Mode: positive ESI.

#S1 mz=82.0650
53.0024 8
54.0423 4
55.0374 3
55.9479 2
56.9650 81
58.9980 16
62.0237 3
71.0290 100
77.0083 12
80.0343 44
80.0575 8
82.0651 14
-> The ion is C5H8N+. This ion alone may not settle the call. Some main peaks are unassigned, so the spectrum may be mixed. tR 10.8 min.

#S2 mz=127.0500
53.0389 4 C4H5+
55.0182 5 C3H3O+
56.0577 1
57.0337 1 C3H5O+
57.0704 1
67.0543 3
69.0334 1 C4H5O+
71.0489 6 C4H7O+
81.0334 6
81.0699 4
82.0287 2 C4H4NO+
84.0443 6 C4H6NO+
84.9596 2
87.9996 1
89.1121 1
89.9607 1
95.0491 9
99.0439 6
103.9555 1
109.0284 2
109.0394 6 C5H5N2O+
109.0645 2
109.1011 2
110.0235 26 C5H4NO2+
127.0500 100 C5H7N2O2+ (precursor)
-> [M+H]+ of C5H6N2O2, probably Thymine, Cc1cnc(O)nc1O. Likely class: Diazines. (p = 0.85). tR 10.9 min.
Possible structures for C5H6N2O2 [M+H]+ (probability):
  Thymine, Cc1cnc(O)nc1O, p=0.85
  other, p=0.15

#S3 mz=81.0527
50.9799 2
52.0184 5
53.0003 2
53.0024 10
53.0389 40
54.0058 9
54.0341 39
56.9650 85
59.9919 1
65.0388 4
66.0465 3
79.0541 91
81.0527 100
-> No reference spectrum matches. No confident formula. tR 10.9 min.

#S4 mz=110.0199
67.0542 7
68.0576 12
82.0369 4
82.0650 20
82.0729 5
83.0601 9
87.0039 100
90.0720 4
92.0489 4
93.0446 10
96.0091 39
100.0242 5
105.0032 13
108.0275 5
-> Likely magnesium adduct ion: MgC2H4N3O+. This scan alone may not settle the call. (p = 0.90). tR 10.9 min.

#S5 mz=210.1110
123.0801 5 C8H11O+
124.0756 72 C7H10NO+
140.1064 8 C8H14NO+
154.0496 13 C7H8NO3+
164.1065 12 C10H14NO+
165.0910 6 C10H13O2+
182.1184 4
187.0511 5
192.1016 11 C11H14NO2+
210.1111 100 C11H16NO3+ (precursor)
-> Likely formula C11H15NO3 ([M+H]+, ion C11H16NO3+). (p = 0.76). tR 10.9 min.

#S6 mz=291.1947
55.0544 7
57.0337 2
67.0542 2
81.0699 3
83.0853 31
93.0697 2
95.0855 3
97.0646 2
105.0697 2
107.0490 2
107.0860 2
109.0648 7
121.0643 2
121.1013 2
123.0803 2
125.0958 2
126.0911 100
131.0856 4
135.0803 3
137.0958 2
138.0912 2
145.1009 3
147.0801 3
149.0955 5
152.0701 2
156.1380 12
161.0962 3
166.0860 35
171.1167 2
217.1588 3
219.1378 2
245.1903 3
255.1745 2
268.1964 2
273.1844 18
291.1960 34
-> The ion is C18H27O3+. This scan alone may not settle the call. Some main peaks are unassigned, so the spectrum may be mixed. tR 10.9 min.

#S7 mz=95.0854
53.0389 3
53.9977 4
54.0341 3
55.0545 18 C4H7+
60.0217 1
65.0387 4 C5H5+
66.8978 1
67.0543 64 C5H7+
71.0291 2
72.0278 13
80.0343 2
80.0619 2
81.0331 8
91.0542 1
93.0512 1
93.0698 10
95.0854 100 C7H11+ (precursor)
-> Tentative composition C7H11+. (p = 0.90). tR 10.9 min.

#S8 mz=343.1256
55.0541 1
73.0278 1
83.0853 3
126.0909 6 C7H12NO+
281.1254 35 C15H18N2NaO2+
283.0964 1
299.1370 4 C15H20N2NaO3+
325.1150 100 C16H18N2NaO4+
326.0986 3
343.1257 76 C16H20N2NaO5+ (precursor)
-> Tentative composition C16H20N2NaO5+. This ion alone may not settle the call. (p = 0.69). tR 10.9 min.

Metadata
Organism or sample type: Homo sapiens
Extract: wet
Material: stool
Treatment: vegan diet
Method: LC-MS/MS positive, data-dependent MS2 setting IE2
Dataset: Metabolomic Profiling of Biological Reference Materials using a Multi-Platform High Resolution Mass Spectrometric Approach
Tags: Metabolomics, Biofluid
Repository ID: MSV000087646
